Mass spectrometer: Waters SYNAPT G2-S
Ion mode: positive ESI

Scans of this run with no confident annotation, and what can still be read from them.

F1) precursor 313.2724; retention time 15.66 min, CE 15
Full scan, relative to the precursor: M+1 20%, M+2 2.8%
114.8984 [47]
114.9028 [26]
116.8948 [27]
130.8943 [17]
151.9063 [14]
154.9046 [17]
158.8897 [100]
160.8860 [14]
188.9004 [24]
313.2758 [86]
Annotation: Formula: undetermined. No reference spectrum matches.

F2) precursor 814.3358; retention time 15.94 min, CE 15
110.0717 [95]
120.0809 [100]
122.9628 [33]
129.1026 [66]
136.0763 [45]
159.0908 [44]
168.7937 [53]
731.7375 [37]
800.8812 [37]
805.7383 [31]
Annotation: Ion formula probably C41H48N7O11+. Some main peaks are unassigned, so the spectrum may be mixed. The spectrum may be mixed.

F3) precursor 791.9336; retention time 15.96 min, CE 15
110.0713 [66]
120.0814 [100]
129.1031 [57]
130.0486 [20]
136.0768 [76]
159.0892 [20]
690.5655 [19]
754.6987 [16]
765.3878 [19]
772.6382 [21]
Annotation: Small ions: 136.0768 C8H10NO+, 129.1031 C6H13N2O+, 120.0814 C8H10N+. Often a marker: 136.0768 (tyrosine immonium), 120.0814 (phenylalanine immonium); isomers are possible. Formula: undetermined. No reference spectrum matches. The spectrum may be mixed.

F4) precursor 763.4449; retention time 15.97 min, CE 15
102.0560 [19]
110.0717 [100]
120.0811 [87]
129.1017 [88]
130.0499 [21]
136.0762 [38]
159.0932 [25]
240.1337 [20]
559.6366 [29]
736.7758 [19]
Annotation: Small ions: 136.0762 C8H10NO+, 130.0499 C5H8NO3+, 120.0811 C8H10N+, 102.0560 C4H8NO2+. Often a marker: 136.0762 (tyrosine immonium), 120.0811 (phenylalanine immonium); isomers are possible. Formula: undetermined. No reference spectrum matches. The spectrum may be mixed.

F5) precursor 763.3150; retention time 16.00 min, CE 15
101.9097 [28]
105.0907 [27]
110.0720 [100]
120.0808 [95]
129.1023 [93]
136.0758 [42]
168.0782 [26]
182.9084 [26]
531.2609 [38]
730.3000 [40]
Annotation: Small ions: 120.0808 C8H10N+, 105.0907 C5H13O2+. Often a marker: 120.0808 (phenylalanine immonium); isomers are possible. Formula: undetermined. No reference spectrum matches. The spectrum may be mixed.

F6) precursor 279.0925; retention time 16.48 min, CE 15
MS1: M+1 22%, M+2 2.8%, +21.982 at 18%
116.9323 [3]
121.9802 [3]
128.0631 [10]
171.0349 [12]
173.0528 [23]
183.0369 [5]
201.0455 [100] (C12H10OP+ from *P(=O)(c1ccccc1)c1ccccc1)
201.0719 [4]
202.0478 [11]
279.0940 [47] (C18H16OP+ (precursor))
Annotation: [M+H]+ of C18H15OP, probably Triphenylphosphine oxide, O=P(c1ccccc1)(c1ccccc1)c1ccccc1. Likely class: Benzene and substituted derivatives. This scan alone may not settle the call.
Structure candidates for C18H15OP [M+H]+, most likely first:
  Triphenylphosphine oxide, O=P(c1ccccc1)(c1ccccc1)c1ccccc1, p=0.78
  other, p=0.22

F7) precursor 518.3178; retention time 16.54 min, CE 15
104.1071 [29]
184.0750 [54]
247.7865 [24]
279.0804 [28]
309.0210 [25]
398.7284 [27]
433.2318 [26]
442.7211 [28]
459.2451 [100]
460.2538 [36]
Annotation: Ion formula probably C24H50NNaO7P+. Another ion of the same compound would help confirm this. Some main peaks are unassigned, so the spectrum may be mixed. The spectrum may be mixed.

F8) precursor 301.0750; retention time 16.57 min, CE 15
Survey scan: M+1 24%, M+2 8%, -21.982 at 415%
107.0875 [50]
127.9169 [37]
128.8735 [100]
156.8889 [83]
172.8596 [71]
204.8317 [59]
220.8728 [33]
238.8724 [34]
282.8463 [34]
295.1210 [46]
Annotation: Ion formula C18H15NaOP+; adduct and structure open. Another ion of the same compound would help confirm this. Some main peaks are unassigned, so the spectrum may be mixed.

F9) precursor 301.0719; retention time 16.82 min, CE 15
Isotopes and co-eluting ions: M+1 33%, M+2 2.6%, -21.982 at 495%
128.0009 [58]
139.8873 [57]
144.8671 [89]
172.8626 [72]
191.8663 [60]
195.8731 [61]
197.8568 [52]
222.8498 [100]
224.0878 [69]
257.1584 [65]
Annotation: Ion formula probably C18H15NaOP+. Another ion of the same compound would help confirm this. Some main peaks are unassigned, so the spectrum may be mixed.

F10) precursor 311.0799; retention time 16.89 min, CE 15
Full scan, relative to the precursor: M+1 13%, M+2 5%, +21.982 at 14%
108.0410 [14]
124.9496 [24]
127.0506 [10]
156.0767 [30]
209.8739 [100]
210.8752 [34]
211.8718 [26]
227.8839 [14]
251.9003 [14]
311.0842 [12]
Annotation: Ion formula probably C12H15N4O4S+. Some main peaks are unassigned, so the spectrum may be mixed.

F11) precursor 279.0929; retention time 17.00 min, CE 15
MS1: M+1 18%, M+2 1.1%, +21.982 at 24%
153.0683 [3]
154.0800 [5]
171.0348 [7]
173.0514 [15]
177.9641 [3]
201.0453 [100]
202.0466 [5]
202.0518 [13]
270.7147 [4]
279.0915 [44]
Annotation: Ion formula C18H16OP+; adduct and structure open. This scan alone may not settle the call.

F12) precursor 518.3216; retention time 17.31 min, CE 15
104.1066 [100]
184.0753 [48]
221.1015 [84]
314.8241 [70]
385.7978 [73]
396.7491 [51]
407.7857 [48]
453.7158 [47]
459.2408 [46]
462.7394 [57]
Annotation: Tentatively the lipid LPC 18:3 (C26H48NO7P, [M+H]+). Some main peaks are unassigned, so the spectrum may be mixed. The spectrum may be mixed.

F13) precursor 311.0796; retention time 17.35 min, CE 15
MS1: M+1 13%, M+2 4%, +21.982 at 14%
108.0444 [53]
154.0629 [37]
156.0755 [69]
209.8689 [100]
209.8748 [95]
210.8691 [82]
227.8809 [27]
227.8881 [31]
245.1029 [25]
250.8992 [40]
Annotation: Ion formula probably C12H15N4O4S+. Some main peaks are unassigned, so the spectrum may be mixed.

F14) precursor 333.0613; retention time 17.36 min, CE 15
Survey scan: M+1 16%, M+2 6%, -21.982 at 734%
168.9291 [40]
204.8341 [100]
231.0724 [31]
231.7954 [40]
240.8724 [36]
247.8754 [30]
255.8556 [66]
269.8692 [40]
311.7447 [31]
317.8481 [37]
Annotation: Ion formula probably C12H14N4NaO4S+. Another ion of the same compound would help confirm this. Some main peaks are unassigned, so the spectrum may be mixed.

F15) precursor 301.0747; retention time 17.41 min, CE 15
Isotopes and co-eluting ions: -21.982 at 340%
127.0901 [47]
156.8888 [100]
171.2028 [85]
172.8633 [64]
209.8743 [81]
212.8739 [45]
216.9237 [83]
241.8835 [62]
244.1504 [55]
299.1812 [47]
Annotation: Ion formula C18H15NaOP+; adduct and structure open. Another ion of the same compound would help confirm this. Some main peaks are unassigned, so the spectrum may be mixed.
